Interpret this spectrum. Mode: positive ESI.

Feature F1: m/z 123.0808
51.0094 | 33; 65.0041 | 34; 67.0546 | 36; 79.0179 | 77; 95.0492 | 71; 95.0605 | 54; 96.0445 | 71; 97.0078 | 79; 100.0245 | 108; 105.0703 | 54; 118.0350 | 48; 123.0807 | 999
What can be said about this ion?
C8H11O+; most likely C8H10O as [M+H]+. No structure assigned. Retention time: 85 s.

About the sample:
Organism: Rattus norvegicus
Mass spectrometer: Q Exactive
Run details: sex: female
Project: Nicotine Feeding Response Metabolomics
MassIVE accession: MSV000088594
